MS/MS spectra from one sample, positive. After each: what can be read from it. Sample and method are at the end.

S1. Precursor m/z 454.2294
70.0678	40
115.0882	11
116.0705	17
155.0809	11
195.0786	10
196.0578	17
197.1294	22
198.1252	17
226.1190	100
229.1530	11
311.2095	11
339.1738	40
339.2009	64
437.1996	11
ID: Low-mass fragments fit 116.0705 C5H10NO2+. Formula: undetermined. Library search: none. RT = 7.8 min

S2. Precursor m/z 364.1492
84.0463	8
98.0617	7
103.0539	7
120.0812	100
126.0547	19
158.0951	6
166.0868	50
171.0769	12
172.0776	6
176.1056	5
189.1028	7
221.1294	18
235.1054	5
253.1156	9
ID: The ion is C17H22N3O6+. RT = 7.8 min.
Chance of each structure for C17H23N3O7 [M+H-H2O]+: Glu-Ser-Phe, NC(CCC(=O)O)C(=O)NC(CO)C(=O)NC(Cc1ccccc1)C(=O)O 0.30; something else 0.70
Fragment ions: 221.1294 C12H17N2O2+; 189.1028 C11H13N2O+; 171.0769 C7H11N2O3+; 166.0868 C9H12NO2+; 126.0547 C6H8NO2+; 120.0812 C8H10N+; 103.0539 C8H7+

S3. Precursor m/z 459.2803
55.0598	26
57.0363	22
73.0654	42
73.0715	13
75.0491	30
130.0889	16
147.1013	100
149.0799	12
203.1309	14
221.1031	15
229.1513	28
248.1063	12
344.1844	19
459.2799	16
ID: C20H43O11+; most likely C20H42O11 as [M+H]+. No structure assigned. This scan alone may not settle the call. RT = 8.0 min.
Fragment ions: 459.2799 C20H43O11+ (precursor); 344.1844 C17H28O7+•; 248.1063 C14H16O4+•; 221.1031 C9H17O6+; 149.0799 C6H13O4+; 147.1013 C7H15O3+; 73.0654 C4H9O+

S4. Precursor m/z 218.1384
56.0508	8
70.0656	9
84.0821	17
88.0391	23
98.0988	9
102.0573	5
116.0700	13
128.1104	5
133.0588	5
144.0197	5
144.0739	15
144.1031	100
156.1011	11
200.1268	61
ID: Best ion formula, uncertain: C10H20NO4+. This spectrum alone may not be enough to confirm it. RT = 7.8 min.
Fragment ions: 200.1268 C10H18NO3+; 156.1011 C8H14NO2+; 144.1031 C7H14NO2+; 116.0700 C5H10NO2+; 88.0391 C3H6NO2+; 70.0656 C4H8N+

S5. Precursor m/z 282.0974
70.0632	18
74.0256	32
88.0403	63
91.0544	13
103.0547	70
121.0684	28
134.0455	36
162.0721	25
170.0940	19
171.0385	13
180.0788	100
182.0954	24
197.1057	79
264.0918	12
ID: C13H16NO6+; most likely C13H15NO6 as [M+H]+. No structure assigned. RT = 7.7 min.
Chance of each structure for C13H15NO6 [M+H]+: 2-[bis(carboxymethyl)amino]-3-phenylpropanoic acid, O=C(O)CN(CC(=O)O)C(Cc1ccccc1)C(=O)O 0.11; 2-[[2-(4-methoxyphenyl)acetyl]amino]butanedioic acid, COc1ccc(CC(=O)NC(CC(=O)O)C(=O)O)cc1 0.08; 2-[3-(2-hydroxyphenyl)propanoylamino]butanedioic acid, O=C(O)CC(NC(=O)CCc1ccccc1O)C(=O)O 0.07; O=C(O)CC(NC(=O)C(CO)c1ccccc1)C(=O)O (in silico) 0.03; something else 0.71
Fragment ions: 197.1057 C10H15NO3+•; 180.0788 C10H12O3+•; 134.0455 C4H8NO4+; 103.0547 C8H7+; 91.0544 C7H7+; 88.0403 C3H6NO2+

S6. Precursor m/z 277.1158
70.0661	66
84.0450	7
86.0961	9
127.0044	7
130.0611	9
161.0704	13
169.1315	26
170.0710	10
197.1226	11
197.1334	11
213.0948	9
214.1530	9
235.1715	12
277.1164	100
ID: [M+Na]+ of C12H18N2O4; a weak lead is CCOC(=O)C1CCCN1C(=O)C1CCC(=O)N1 or something close to it. Another ion of the same compound would help confirm this. RT = 7.7 min.
Fragment ions: 277.1164 C12H18N2NaO4+ (precursor); 170.0710 C10H11NaO+•; 161.0704 C9H9N2O+; 86.0961 C5H12N+; 84.0450 C4H6NO+; 70.0661 C4H8N+

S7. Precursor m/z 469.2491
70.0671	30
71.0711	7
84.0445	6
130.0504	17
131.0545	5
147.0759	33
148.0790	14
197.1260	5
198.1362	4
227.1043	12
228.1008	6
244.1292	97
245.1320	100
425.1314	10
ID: C21H34N5O7+; most likely C21H33N5O7 as [M+H]+. No structure assigned. The selected precursor is its M+1 isotope peak. RT = 7.7 min

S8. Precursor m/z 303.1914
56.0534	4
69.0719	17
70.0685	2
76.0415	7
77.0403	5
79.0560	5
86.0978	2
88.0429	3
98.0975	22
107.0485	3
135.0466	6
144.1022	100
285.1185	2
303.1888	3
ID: Low-mass fragments fit 98.0975 C6H12N+. Candidate ion formulas, none certain: C14H27N2O5+ (38% of fragment height). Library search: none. RT = 8.0 min

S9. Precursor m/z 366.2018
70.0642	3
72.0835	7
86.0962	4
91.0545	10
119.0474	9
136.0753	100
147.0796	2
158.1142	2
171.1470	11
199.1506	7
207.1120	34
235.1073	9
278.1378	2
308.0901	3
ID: [M+H]+ of C18H27N3O5; a weak lead is Ala-Tyr-Leu, CC(C)CC(NC(=O)C(Cc1ccc(O)cc1)NC(=O)C(C)N)C(=O)O or something close to it. RT = 8.1 min.
Fragment ions: 235.1073 C12H15N2O3+; 207.1120 C11H15N2O2+; 136.0753 C8H10NO+; 91.0545 C7H7+; 86.0962 C5H12N+

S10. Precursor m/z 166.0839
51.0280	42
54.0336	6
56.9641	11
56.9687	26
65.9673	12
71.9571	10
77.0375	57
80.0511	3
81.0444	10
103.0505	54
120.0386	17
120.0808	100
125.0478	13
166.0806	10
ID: Best ion formula, uncertain: C7H13NNaO2+. Another ion of the same compound would help confirm this. RT = 7.8 min

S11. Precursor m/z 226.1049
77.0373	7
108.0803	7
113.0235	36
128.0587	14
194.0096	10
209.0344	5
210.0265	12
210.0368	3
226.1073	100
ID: Formula: undetermined. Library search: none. RT = 8.0 min

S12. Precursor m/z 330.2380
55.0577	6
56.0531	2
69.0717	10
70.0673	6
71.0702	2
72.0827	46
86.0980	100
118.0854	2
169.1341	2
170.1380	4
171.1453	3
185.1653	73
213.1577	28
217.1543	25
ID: The ion is C16H32N3O4+. This scan alone may not settle the call. Much of the strong signal is not assigned to this ion. RT = 8.0 min

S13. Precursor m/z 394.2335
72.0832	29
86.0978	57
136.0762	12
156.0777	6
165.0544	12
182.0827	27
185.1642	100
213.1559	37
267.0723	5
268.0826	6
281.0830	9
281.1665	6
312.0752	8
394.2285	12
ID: [M+H]+ of C20H31N3O5; a weak lead is Leu-Val-Tyr, CC(C)CC(N)C(=O)NC(C(=O)NC(Cc1ccc(O)cc1)C(=O)O)C(C)C or something close to it. Class: Polypeptides. This scan alone may not settle the call. RT = 7.9 min.
Chance of each structure for C20H31N3O5 [M+H]+: Leu-Val-Tyr, CC(C)CC(N)C(=O)NC(C(=O)NC(Cc1ccc(O)cc1)C(=O)O)C(C)C 0.37; Ile-Val-Tyr, CCC(C)C(N)C(=O)NC(C(=O)NC(Cc1ccc(O)cc1)C(=O)O)C(C)C 0.11; something else 0.52
Fragment ions: 281.1665 C18H21N2O+; 185.1642 C10H21N2O+; 182.0827 C12H10N2+•; 165.0544 C9H9O3+; 156.0777 C6H10N3O2+; 136.0762 C8H10NO+

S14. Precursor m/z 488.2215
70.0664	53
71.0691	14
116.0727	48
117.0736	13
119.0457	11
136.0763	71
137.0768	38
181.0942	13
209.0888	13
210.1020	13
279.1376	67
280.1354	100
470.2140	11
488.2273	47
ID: C24H31N4O7+; most likely C24H30N4O7 as [M+H]+. No structure assigned. The selected precursor is its M+1 isotope peak. RT = 8.0 min

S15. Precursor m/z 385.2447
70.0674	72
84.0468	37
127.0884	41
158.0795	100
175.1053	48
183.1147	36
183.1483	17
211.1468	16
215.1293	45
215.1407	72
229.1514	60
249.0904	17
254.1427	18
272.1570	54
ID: Best ion formula, uncertain: C18H33N4O5+. RT = 7.7 min

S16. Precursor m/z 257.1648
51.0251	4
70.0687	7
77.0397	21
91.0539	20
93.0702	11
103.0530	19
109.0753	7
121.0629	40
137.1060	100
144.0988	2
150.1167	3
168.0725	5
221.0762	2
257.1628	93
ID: Low-mass fragments fit 93.0702 C7H9+, 91.0539 C7H7+, 77.0397 C6H5+. Often a marker: 91.0539 (benzyl or tropylium); isomers are possible. Formula: undetermined. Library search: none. RT = 7.8 min

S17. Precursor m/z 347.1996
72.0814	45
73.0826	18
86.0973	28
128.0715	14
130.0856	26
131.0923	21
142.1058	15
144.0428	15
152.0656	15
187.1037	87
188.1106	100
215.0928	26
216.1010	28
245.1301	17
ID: Best ion formula, uncertain: C15H28N3O6+. The selected precursor is its M+1 isotope peak. RT = 7.9 min

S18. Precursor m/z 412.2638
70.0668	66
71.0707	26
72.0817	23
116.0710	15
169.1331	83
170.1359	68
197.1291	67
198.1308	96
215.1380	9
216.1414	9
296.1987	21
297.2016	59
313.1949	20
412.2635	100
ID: The ion is C20H35N4O5+. The selected precursor is its M+1 isotope peak. RT = 7.9 min

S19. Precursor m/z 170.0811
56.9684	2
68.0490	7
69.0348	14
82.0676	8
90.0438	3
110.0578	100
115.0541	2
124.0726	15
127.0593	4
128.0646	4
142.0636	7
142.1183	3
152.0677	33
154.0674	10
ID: Best ion formula, uncertain: C8H12NO3+. Much of the strong signal is not assigned to this ion. RT = 7.9 min

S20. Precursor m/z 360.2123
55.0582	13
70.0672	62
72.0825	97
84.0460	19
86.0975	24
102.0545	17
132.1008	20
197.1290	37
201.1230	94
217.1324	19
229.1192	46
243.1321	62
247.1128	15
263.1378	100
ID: C16H30N3O6+; most likely C16H29N3O6 as [M+H]+. No structure assigned. This scan alone may not settle the call. RT = 8.0 min.
Chance of each structure for C16H29N3O6 [M+H]+: Val-Glu-Ile, CCC(C)C(NC(=O)C(CCC(=O)O)NC(=O)C(N)C(C)C)C(=O)O 0.05; Val-Glu-Leu, CC(C)CC(NC(=O)C(CCC(=O)O)NC(=O)C(N)C(C)C)C(=O)O 0.05; something else 0.90
Fragment ions: 263.1378 C14H19N2O3+; 229.1192 C10H17N2O4+; 217.1324 C13H17N2O+; 201.1230 C9H17N2O3+; 197.1290 C10H17N2O2+; 132.1008 C6H14NO2+; 102.0545 C4H8NO2+; 86.0975 C5H12N+

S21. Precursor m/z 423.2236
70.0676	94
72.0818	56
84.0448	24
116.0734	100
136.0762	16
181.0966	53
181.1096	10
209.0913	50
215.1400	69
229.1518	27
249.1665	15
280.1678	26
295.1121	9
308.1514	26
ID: C20H31N4O6+; most likely C20H30N4O6 as [M+H]+. No structure assigned. Class: Polypeptides. RT = 8.0 min.
Chance of each structure: CC(C)C(NC(=O)C1CCCN1C(=O)C1CCC(=O)N1)C(=O)N1CCCC1C(=O)O as [M+H]+ (in silico) 0.16; CC(C)C(NC(=O)C1CCCN1C(=O)C(N)CCC(=O)O)C(=O)N1CCCC1C(=O)O as [M+H-H2O]+ (in silico) 0.03; something else 0.81
Fragment ions: 215.1400 C10H19N2O3+; 209.0913 C10H13N2O3+; 181.0966 C9H13N2O2+; 136.0762 C8H10NO+; 84.0448 C4H6NO+; 72.0818 C4H10N+

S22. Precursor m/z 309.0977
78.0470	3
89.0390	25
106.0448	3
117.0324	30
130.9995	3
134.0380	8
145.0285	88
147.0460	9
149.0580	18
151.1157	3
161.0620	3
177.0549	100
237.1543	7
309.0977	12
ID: C15H17O7+; most likely C15H16O7 as [M+H]+. No structure assigned. RT = 7.7 min.
Fragment ions: 309.0977 C15H17O7+ (precursor); 177.0549 C10H9O3+; 145.0285 C9H5O2+; 117.0324 C8H5O+; 89.0390 C7H5+

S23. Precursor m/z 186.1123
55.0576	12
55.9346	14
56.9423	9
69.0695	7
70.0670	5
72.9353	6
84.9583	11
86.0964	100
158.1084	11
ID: C9H16NO3+; most likely C9H15NO3 as [M+H]+. No structure assigned. RT = 8.0 min.
Fragment ions: 86.0964 C5H12N+; 69.0695 C5H9+

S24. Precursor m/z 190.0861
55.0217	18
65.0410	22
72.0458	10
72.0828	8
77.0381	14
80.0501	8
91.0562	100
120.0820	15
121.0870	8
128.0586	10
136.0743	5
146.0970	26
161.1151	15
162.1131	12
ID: Best ion formula, uncertain: C11H12NO2+. Much of the strong signal is not assigned to this ion. RT = 7.9 min

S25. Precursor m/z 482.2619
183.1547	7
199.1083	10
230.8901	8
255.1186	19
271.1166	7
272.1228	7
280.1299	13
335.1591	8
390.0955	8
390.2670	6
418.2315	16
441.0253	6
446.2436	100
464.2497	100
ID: Mass differences fit H2O to 464.2497, 2 H2O to 446.2436. Candidate ion formulas, none certain: C25H37N3NaO5+ (78% of fragment height). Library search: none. RT = 7.9 min

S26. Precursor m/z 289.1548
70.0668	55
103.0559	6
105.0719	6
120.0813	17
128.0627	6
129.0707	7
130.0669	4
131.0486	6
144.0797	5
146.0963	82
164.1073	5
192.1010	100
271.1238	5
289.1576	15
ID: C16H21N2O3+; most likely C16H20N2O3 as [M+H]+. No structure assigned. RT = 7.9 min.
Fragment ions: 289.1576 C16H21N2O3+ (precursor); 192.1010 C11H14NO2+; 164.1073 C10H14NO+; 146.0963 C10H12N+; 144.0797 C10H10N+; 131.0486 C9H7O+; 129.0707 C10H9+; 120.0813 C8H10N+

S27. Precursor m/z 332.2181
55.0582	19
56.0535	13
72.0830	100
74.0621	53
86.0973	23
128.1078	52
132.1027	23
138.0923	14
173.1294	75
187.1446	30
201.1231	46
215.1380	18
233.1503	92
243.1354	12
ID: The ion is C15H30N3O5+. Class: Polypeptides. RT = 7.8 min.
Fragment ions: 243.1354 C11H19N2O4+; 233.1503 C10H21N2O4+; 215.1380 C10H19N2O3+; 201.1231 C9H17N2O3+; 187.1446 C9H19N2O2+; 173.1294 C8H17N2O2+; 138.0923 C8H12NO+; 132.1027 C6H14NO2+; 128.1078 C7H14NO+; 86.0973 C5H12N+

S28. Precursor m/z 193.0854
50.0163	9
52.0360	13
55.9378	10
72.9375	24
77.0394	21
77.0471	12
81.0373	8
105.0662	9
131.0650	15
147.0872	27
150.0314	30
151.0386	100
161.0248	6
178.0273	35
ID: Mass differences fit C3H6 to 151.0386. Low-mass fragments fit 77.0394 C6H5+. Formula: undetermined. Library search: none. RT = 7.8 min

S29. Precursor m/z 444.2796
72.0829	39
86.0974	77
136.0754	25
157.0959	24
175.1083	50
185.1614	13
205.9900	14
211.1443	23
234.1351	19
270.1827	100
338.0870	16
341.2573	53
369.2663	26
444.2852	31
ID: Low-mass fragments fit 86.0974 C5H12N+. Often a marker: 86.0974 (leucine or isoleucine immonium); isomers are possible. Formula: undetermined. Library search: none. RT = 7.9 min

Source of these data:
Source given for the study: vinegar
Instrument: Agilent 5977B,  TripleTOF5600
This injection: material: commercial vinegar
Title: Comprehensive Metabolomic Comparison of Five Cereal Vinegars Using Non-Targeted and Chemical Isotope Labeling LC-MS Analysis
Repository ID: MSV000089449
